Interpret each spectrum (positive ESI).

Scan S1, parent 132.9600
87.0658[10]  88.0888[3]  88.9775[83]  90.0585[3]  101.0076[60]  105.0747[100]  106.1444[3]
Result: Reads as inorganic or metal-containing ion. This scan alone may not settle the call. (p = 0.78). tR 10.9 min.

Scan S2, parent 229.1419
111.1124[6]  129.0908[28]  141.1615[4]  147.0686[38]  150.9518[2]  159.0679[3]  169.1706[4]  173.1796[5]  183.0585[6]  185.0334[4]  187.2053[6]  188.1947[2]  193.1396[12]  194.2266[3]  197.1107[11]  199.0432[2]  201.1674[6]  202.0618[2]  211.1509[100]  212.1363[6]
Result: Ion formula probably C12H21O4+. This scan alone may not settle the call. Some main peaks are unassigned, so the spectrum may be mixed. tR 10.9 min.

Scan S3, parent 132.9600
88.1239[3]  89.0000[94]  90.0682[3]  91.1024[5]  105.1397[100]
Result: Reads as inorganic or metal-containing ion. This scan alone may not settle the call. (p = 0.78). tR 10.9 min.

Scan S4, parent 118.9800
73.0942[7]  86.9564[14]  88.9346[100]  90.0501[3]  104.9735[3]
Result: Reads as inorganic or metal-containing ion. (p = 0.65). tR 10.9 min.

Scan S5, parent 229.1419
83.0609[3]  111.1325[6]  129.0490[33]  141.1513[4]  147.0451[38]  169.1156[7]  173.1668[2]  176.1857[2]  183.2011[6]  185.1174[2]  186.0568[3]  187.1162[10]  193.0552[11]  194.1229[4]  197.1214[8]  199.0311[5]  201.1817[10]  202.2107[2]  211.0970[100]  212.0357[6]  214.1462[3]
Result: Ion formula probably C12H21O4+. This scan alone may not settle the call. Some main peaks are unassigned, so the spectrum may be mixed. tR 10.9 min.

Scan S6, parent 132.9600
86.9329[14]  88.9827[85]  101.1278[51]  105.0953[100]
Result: Reads as inorganic or metal-containing ion. This scan alone may not settle the call. (p = 0.78). tR 11.0 min.

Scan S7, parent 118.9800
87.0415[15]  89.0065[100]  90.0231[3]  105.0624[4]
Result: Reads as inorganic or metal-containing ion. This scan alone may not settle the call. (p = 0.78). tR 11.0 min.

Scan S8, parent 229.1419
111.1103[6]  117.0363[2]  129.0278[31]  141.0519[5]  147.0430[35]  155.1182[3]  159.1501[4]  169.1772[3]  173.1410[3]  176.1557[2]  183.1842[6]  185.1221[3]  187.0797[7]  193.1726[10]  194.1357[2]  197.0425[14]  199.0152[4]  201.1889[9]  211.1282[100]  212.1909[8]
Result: Ion formula probably C12H21O4+. This scan alone may not settle the call. tR 11.0 min.

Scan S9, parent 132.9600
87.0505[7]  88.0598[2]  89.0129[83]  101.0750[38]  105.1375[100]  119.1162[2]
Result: Reads as inorganic or metal-containing ion. This scan alone may not settle the call. (p = 0.78). tR 11.0 min.

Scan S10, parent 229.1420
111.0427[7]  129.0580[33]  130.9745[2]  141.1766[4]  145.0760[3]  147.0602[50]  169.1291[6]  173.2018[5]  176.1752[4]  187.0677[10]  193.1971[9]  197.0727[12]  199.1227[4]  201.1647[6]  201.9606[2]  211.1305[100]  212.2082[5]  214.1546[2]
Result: Ion formula probably C12H21O4+. This scan alone may not settle the call. tR 11.0 min.

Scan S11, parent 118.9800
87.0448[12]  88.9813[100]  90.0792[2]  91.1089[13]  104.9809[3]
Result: Reads as inorganic or metal-containing ion. This scan alone may not settle the call. (p = 0.78). tR 11.0 min.

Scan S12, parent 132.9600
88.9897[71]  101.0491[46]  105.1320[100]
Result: Reads as inorganic or metal-containing ion. This scan alone may not settle the call. (p = 0.78). tR 11.0 min.

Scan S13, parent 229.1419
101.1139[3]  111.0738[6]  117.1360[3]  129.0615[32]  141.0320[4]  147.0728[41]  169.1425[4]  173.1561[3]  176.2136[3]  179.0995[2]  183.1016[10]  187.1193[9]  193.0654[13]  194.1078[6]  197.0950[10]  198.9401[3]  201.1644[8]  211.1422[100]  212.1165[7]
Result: Ion formula probably C12H21O4+. This scan alone may not settle the call. Some main peaks are unassigned, so the spectrum may be mixed. tR 11.0 min.

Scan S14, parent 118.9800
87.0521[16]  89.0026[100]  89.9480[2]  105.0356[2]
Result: Reads as inorganic or metal-containing ion. This scan alone may not settle the call. (p = 0.78). tR 11.0 min.

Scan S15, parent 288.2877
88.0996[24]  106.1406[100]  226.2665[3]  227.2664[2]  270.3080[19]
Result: Ion formula probably C17H38NO2+. Some main peaks are unassigned, so the spectrum may be mixed. tR 11.0 min.

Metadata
Organism: Homo sapiens
Acquired on: LTQ Orbitrap Velos (Thermo Scientific)
Material: maternal plasma
Title: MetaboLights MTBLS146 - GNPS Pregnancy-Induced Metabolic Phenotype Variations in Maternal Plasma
Keywords: Homo sapiens
